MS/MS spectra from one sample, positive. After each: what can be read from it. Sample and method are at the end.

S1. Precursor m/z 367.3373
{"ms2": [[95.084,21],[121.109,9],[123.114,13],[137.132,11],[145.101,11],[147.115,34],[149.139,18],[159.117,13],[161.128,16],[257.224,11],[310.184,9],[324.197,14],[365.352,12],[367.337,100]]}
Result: Fragments with one fitting formula: 159.117 C12H15+, 149.139 C5H17N4O+, 145.101 C11H13+. Retention 347 s.

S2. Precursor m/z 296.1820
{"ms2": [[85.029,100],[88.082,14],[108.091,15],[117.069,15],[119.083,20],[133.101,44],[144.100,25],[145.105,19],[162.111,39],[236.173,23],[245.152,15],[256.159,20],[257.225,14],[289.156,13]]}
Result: Fragments with one fitting formula: 85.029 C4H5O2+. Retention 384 s.

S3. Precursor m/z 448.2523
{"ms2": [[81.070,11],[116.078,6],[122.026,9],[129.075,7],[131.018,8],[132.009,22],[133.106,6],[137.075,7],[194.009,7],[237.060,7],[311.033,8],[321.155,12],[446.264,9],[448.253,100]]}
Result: Fragments with one fitting formula: 81.070 C6H9+. Retention 436 s.

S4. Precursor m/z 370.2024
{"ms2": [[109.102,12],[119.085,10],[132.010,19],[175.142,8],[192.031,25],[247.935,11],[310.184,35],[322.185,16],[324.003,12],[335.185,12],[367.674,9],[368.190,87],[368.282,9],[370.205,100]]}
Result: Fragments with one fitting formula: 119.085 C9H11+, 109.102 C8H13+. Retention 287 s.

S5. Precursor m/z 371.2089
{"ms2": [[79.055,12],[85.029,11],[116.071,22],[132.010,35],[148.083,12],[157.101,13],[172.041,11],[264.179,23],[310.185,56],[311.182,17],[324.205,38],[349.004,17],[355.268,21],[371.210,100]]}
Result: Fragments with one fitting formula: 157.101 C12H13+, 116.071 C5H10NO2+, 85.029 C4H5O2+, 79.055 C6H7+. Retention 307 s.

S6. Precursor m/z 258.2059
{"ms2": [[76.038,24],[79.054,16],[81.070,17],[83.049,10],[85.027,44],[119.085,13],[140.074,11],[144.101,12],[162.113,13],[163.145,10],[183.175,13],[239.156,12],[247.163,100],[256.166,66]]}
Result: Tentative composition C14H28NO3+. Much of the strong signal is not assigned to this ion. Retention 319 s.

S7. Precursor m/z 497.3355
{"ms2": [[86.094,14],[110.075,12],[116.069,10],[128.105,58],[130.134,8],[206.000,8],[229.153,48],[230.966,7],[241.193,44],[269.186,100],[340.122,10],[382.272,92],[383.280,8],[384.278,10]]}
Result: Tentative composition C25H45N4O6+. Confidence 0.59. Retention 179 s.
Structure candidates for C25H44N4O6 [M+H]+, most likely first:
- CCC(C)C(NC(=O)C(CC(C)C)NC(C)=O)C(=O)NC(CC(C)C)C(=O)N1CCCC1C(=O)O (in silico): 5%
- CCC(C)C(NC(C)=O)C(=O)NC(C(=O)NC(C(=O)N1CCCC1C(=O)O)C(C)CC)C(C)CC (in silico): 5%
- CCC(C)CCC(N)C(O)C(=O)NC(CC(C)C)C(=O)N1CCCC1C(=O)N1CCCC1C(=O)O: 5%
- not listed: 85%
Annotated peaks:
- m/z 130.134 C6H16N3+
- m/z 241.193 C13H25N2O2+
- m/z 269.186 C14H25N2O3+
- m/z 382.272 C20H36N3O4+ (loss of C5H9NO2)

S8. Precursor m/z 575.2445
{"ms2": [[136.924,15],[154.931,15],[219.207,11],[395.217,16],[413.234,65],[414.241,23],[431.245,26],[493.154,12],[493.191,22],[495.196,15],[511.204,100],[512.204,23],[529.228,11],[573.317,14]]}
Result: No confident match or formula. Retention 282 s.

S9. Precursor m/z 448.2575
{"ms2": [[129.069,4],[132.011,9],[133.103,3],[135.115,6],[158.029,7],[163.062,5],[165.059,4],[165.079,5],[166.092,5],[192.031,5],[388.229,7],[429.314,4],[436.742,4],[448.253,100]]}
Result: Unassigned. Retention 394 s.

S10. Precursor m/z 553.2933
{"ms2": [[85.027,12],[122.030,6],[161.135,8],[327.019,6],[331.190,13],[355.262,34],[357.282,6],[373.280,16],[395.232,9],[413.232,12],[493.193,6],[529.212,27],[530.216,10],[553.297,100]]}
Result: Unknown. Retention 269 s.

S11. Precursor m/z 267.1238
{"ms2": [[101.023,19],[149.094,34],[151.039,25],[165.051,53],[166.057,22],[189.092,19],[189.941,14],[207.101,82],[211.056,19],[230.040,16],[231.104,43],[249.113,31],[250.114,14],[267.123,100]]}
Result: Likely formula C14H18O5 ([M+H]+, ion C14H19O5+). Retention 197 s.

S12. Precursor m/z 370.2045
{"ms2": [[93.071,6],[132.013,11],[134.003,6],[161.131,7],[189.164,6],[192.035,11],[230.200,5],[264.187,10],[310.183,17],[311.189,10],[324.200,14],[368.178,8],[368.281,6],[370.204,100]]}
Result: Mass differences fit CH2O2 to 324.200, C2H4O2 to 310.183. Fragments with one fitting formula: 93.071 C7H9+. Retention 338 s.

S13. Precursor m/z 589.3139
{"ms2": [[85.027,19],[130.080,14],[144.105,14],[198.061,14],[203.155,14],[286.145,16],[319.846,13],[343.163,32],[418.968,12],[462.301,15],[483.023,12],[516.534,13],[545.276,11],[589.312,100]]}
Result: Unknown. Retention 206 s.

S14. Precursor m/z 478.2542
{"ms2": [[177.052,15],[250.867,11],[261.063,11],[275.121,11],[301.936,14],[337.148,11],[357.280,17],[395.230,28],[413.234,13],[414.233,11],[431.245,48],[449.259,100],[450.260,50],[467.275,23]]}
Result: Mass differences fit CO to 450.260. Retention 314 s.

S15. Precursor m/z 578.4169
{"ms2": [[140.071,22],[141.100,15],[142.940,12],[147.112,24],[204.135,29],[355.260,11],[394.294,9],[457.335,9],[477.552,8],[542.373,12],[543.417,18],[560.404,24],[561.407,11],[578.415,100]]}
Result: Tentative composition C32H56N3O6+. Confidence 0.58. Retention 248 s.
Structure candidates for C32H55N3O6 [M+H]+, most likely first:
- CC(CCC(=O)NCC(=O)NC(CCCCN)C(=O)O)C1CCC2C3CCC4CC(O)CCC4(C)C3CC(O)C12C: 31%
- not listed: 69%
Annotated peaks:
- m/z 140.071 C7H10NO2+
- m/z 147.112 C6H15N2O2+
- m/z 204.135 C8H18N3O3+
- m/z 355.260 C19H35N2O4+
- m/z 457.335 C29H45O4+ (loss of C3H11N3O2)
- m/z 560.404 C32H54N3O5+ (loss of H2O)
- m/z 578.415 C32H56N3O6+ precursor

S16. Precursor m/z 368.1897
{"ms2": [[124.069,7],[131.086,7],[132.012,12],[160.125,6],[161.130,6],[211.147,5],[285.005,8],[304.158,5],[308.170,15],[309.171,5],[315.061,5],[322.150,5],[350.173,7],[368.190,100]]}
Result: Mass differences fit C2H4O2 to 308.170. Fragments with one fitting formula: 131.086 C10H11+. Retention 269 s.

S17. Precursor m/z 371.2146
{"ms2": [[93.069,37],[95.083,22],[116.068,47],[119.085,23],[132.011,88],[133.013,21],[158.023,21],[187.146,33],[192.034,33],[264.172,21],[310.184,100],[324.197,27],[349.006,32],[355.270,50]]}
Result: Unassigned. Retention 302 s.

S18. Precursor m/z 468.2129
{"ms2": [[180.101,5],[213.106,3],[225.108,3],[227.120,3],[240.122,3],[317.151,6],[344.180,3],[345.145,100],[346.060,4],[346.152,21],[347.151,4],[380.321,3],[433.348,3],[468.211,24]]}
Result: Tentative composition C25H30N3O6+. Confidence 0.59. Retention 219 s.
Annotated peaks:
- m/z 180.101 C10H14NO2+
- m/z 345.145 C18H21N2O5+ (loss of C7H9NO)
- m/z 468.211 C25H30N3O6+ precursor

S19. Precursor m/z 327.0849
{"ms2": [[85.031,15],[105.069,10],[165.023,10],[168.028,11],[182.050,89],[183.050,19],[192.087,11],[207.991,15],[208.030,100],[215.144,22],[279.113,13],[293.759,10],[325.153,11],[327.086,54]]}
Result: Tentative composition C11H15N6O4S+. This scan alone may not settle the call. Confidence 0.52. Retention 135 s.
Structure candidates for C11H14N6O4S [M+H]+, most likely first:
- CSc1nc(NC(=O)NC(C(=O)O)C(C)O)c2[nH]cnc2n1: 21%
- not listed: 79%
Annotated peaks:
- m/z 182.050 C6H8N5S+ (loss of C5H7NO4)
- m/z 183.050 C6H7N4O3+ (loss of C5H8N2OS)
- m/z 192.087 C8H10N5O+ (loss of C3H5NO3S)
- m/z 208.030 C7H6N5OS+ (loss of C4H9NO3)
- m/z 327.086 C11H15N6O4S+ precursor

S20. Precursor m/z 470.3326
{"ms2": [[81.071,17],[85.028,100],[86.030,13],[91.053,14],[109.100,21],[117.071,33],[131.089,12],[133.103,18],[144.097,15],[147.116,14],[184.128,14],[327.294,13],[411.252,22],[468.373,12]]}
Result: Fragments with one fitting formula: 117.071 C9H9+, 85.028 C4H5O2+. Retention 366 s.

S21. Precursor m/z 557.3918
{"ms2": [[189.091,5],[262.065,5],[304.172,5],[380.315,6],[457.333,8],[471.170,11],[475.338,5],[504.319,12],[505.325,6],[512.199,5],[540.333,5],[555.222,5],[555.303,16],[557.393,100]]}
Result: Tentative composition C31H54N2NaO5+. This ion alone may not settle the call. Retention 258 s.

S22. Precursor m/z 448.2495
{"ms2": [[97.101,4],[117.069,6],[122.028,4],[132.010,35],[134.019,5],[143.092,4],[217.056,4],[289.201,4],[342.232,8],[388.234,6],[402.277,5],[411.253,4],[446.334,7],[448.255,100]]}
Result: Fragments with one fitting formula: 143.092 C5H11N4O+, 97.101 C7H13+. Retention 365 s.

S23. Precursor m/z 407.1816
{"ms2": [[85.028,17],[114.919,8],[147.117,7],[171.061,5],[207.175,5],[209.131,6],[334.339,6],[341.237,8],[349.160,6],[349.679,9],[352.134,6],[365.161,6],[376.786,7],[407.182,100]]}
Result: Fragments with one fitting formula: 147.117 C11H15+, 85.028 C4H5O2+. Retention 345 s.

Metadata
Source: Homo sapiens
MS platform: impact
Run details: material: feces; clinical group: healthy; extract: ethanol-water (9:1); method: C18 reverse phase, ESI positive, Maxis Impact HD; time: day 12
Dataset: Malawi Legume Study
MassIVE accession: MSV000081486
